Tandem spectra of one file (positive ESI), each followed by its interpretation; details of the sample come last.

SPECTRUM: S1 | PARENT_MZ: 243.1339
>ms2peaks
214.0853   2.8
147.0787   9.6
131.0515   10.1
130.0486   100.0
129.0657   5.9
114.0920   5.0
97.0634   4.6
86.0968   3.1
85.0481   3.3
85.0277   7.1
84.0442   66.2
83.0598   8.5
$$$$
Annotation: Composition C11H19N2O4+; not identified further. Class: Carboxylic acids and derivatives. This scan alone may not settle the call. (p = 0.98). RT = 102 s.
Assigned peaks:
- 83.0598 C4H7N2+
- 84.0442 C4H6NO+
- 85.0277 C4H5O2+
- 114.0920 C6H12NO+
- 129.0657 C5H9N2O2+
- 130.0486 C5H8NO3+

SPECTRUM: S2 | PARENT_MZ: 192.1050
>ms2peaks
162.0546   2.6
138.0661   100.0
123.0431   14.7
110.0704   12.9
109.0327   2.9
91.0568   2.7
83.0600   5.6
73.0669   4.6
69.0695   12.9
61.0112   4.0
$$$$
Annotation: Tentative composition C8H18NO2S+. This spectrum alone may not be enough to confirm it. Much of the strong signal is not assigned to this ion. RT = 111 s

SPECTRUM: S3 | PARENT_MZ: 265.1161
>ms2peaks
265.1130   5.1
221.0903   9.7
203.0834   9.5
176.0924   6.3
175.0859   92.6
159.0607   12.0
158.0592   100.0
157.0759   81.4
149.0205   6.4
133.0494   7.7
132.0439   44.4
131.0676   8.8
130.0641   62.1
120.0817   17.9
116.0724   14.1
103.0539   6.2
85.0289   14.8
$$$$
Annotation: Likely formula C11H18N2O4 ([M+Na]+, ion C11H18N2NaO4+). Class: Carboxylic acids and derivatives. Another ion of the same compound would help confirm this. (p = 0.83). RT = 126 s.
Assigned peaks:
- 85.0289 C4H5O2+
- 103.0539 C8H7+
- 130.0641 C9H8N+
- 132.0439 C8H6NO+
- 149.0205 C6H6NaO3+
- 157.0759 C10H9N2+
- 158.0592 C10H8NO+
- 175.0859 C10H11N2O+ loss of CH7NaO3
- 176.0924 C7H14NO4+ loss of C4H4NNa
- 221.0903 C9H14N2NaO3+ loss of C2H4O
- 265.1130 C11H18N2NaO4+ (precursor)

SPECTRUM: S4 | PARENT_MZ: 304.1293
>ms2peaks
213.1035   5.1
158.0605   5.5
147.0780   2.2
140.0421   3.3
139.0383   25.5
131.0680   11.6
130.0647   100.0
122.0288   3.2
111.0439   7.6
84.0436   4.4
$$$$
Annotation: [M+H]+ of C15H17N3O4; best candidate, uncertain: indol-3-ylacetylglutamine, NC(=O)CCC(NC(=O)Cc1c[nH]c2ccccc12)C(=O)O. (p = 0.54). RT = 147 s.
Ranked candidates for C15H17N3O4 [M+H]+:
- indol-3-ylacetylglutamine, NC(=O)CCC(NC(=O)Cc1c[nH]c2ccccc12)C(=O)O, p=0.54
- not listed, p=0.46
Assigned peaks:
- 84.0436 C4H6NO+
- 111.0439 C6H7O2+
- 130.0647 C9H8N+
- 139.0383 C7H7O3+
- 158.0605 C10H8NO+

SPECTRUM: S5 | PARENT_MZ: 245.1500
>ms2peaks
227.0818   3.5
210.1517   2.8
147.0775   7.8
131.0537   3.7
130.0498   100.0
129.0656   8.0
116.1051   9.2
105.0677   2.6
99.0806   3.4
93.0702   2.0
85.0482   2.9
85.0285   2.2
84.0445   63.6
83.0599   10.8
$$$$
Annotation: [M+H]+ of C11H20N2O4, probably hexanoylglutamine, CCCCCC(=O)NC(CCC(N)=O)C(=O)O. Class: Carboxylic acids and derivatives. (p = 0.78). RT = 151 s.
Ranked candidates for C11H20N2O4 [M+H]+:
- hexanoylglutamine, CCCCCC(=O)NC(CCC(N)=O)C(=O)O, p=0.78
- not listed, p=0.22
Assigned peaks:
- 83.0599 C4H7N2+
- 84.0445 C4H6NO+
- 129.0656 C5H9N2O2+
- 130.0498 C5H8NO3+

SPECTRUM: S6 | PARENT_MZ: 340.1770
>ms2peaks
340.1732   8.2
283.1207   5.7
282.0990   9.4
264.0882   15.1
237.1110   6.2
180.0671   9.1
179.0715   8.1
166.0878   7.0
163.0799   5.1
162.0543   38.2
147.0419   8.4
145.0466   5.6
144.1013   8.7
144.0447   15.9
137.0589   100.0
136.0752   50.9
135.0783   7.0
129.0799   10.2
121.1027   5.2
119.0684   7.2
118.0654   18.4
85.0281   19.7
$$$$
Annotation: Likely formula C17H25NO6 ([M+H]+, ion C17H26NO6+). (p = 0.88). RT = 152 s.
Ranked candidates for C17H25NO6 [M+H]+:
- COc1cc(CCC(=O)OC(CC(=O)[O-])C[N+](C)(C)C)ccc1O (in silico), p=0.13
- not listed, p=0.87
Assigned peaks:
- 85.0281 C4H5O2+
- 118.0654 C8H8N+
- 136.0752 C8H10NO+
- 137.0589 C8H9O2+
- 144.0447 C9H6NO+
- 144.1013 C7H14NO2+
- 162.0543 C9H8NO2+
- 237.1110 C13H17O4+
- 340.1732 C17H26NO6+ (precursor)

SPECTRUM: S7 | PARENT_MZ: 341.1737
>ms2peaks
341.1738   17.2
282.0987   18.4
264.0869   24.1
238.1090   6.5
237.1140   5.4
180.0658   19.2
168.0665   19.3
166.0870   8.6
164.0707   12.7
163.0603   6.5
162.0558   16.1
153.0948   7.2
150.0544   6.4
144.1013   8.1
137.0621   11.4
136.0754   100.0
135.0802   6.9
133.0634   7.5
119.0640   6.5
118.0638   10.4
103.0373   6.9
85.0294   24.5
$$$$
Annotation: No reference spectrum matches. Formula: undetermined. Neutral losses: C3H9N to 282.0987. Fragments with one fitting formula: 136.0754 C8H10NO+, 135.0802 C9H11O+. Commonly read as 136.0754 (tyrosine immonium), though other structures fit. RT = 154 s

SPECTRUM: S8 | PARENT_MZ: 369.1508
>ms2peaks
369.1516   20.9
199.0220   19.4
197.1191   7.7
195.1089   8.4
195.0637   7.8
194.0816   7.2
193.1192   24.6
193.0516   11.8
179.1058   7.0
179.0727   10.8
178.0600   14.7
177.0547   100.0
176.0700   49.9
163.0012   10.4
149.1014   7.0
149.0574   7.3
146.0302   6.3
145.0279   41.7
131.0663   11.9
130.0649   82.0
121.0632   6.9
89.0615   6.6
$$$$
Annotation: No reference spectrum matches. Formula: undetermined. Neutral losses: C6H8O6 to 193.1192. Fragments with one fitting formula: 130.0649 C9H8N+. Commonly read as 130.0649 (indole methylene), though other structures fit. RT = 162 s

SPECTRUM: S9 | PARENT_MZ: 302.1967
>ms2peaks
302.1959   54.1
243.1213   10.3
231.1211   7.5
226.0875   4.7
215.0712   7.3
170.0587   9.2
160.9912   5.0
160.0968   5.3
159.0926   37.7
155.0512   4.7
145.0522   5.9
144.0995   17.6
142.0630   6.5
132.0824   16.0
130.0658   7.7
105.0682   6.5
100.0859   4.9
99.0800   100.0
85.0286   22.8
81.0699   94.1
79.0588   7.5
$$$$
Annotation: Tentative composition C15H28NO5+. (p = 0.87). RT = 163 s.
Assigned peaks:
- 81.0699 C6H9+
- 85.0286 C4H5O2+
- 99.0800 C6H11O+
- 130.0658 C9H8N+
- 231.1211 C11H19O5+ loss of C4H9N
- 243.1213 C12H19O5+ loss of C3H9N
- 302.1959 C15H28NO5+ (precursor)

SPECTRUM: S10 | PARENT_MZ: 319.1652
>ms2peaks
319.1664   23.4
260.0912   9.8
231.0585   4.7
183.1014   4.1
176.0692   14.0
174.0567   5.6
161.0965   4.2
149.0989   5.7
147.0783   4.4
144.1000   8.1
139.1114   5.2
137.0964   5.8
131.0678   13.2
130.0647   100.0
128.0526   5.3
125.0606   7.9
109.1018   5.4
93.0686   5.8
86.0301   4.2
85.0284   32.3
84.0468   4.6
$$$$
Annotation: Tentative composition C17H23N2O4+. Another ion of the same compound would help confirm this. (p = 0.51). RT = 171 s.
Assigned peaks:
- 85.0284 C4H5O2+
- 109.1018 C8H13+
- 130.0647 C9H8N+
- 137.0964 C9H13O+
- 139.1114 C9H15O+
- 161.0965 C11H13O+
- 183.1014 C10H15O3+
- 260.0912 C14H14NO4+ loss of C3H9N
- 319.1664 C17H23N2O4+ (precursor)

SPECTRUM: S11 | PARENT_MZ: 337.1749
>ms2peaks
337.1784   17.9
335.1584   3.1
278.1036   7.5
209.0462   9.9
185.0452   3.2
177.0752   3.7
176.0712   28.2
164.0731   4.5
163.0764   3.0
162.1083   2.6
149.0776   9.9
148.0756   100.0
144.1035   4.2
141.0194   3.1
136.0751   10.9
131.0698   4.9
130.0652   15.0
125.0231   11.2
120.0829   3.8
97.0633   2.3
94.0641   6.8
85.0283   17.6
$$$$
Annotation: Tentative composition C17H25N2O5+. (p = 0.66). RT = 172 s.
Ranked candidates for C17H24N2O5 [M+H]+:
- C[N+](C)(C)CC(CC(=O)[O-])OC(=O)CCC(=O)Nc1ccccc1 (in silico), p=0.14
- not listed, p=0.86
Assigned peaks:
- 85.0283 C4H5O2+
- 94.0641 C6H8N+
- 125.0231 C6H5O3+
- 130.0652 C9H8N+
- 136.0751 C8H10NO+
- 148.0756 C9H10NO+
- 176.0712 C10H10NO2+
- 337.1784 C17H25N2O5+ (precursor)

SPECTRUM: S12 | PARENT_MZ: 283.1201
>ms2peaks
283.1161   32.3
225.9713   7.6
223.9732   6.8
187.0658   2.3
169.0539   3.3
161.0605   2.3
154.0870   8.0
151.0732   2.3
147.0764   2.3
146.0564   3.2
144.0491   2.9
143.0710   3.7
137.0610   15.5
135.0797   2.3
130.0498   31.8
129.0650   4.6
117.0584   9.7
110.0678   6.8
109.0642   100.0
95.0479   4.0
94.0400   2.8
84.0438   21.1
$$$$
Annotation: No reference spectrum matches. Formula: undetermined. Neutral losses: C6H10O4 to 137.0610. Fragments with one fitting formula: 84.0438 C4H6NO+. Commonly read as 84.0438 (glutamate or glutamine fragment), though other structures fit. RT = 173 s

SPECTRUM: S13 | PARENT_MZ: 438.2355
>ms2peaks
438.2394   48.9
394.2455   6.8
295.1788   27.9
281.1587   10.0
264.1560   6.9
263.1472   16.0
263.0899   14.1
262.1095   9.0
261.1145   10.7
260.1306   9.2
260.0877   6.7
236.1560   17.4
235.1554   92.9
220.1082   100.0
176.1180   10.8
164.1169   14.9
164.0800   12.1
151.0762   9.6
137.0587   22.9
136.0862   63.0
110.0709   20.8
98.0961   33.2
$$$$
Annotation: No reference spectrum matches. Formula: undetermined. Neutral losses: C8H13NO5 to 235.1554. Fragments with one fitting formula: 136.0862 C7H10N3+, 110.0709 C5H8N3+, 98.0961 C6H12N+. Commonly read as 110.0709 (histidine immonium), though other structures fit. RT = 175 s

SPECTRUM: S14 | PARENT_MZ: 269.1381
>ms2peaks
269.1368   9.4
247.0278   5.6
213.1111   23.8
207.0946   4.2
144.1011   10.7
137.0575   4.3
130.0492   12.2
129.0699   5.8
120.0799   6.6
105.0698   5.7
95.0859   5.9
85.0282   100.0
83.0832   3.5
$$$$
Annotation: Tentative composition C14H21O5+. This spectrum alone may not be enough to confirm it. (p = 0.62). RT = 175 s.
Assigned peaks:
- 85.0282 C4H5O2+
- 95.0859 C7H11+
- 105.0698 C8H9+
- 129.0699 C10H9+
- 213.1111 C11H17O4+ loss of C3H4O
- 269.1368 C14H21O5+ (precursor)

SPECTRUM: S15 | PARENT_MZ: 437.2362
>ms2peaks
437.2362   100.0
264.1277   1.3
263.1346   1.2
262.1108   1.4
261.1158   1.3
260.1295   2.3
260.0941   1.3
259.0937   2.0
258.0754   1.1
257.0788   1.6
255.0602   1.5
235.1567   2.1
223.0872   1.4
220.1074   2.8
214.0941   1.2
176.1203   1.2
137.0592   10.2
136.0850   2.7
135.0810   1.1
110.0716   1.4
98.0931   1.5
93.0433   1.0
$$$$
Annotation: Composition C18H38NaO10+; not identified further. Another ion of the same compound would help confirm this. RT = 177 s

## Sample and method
Source: Homo sapiens
Mass spectrometer: maXis
Study design: Human urine from 10 individuals was aliquoted in biological triplicates and stored under five different conditions. The study compares how storage method affects the urine metabolome.
Material: urine
Treatment: shipping simulation
Study: Urine Storage Study 5.16.22
Repository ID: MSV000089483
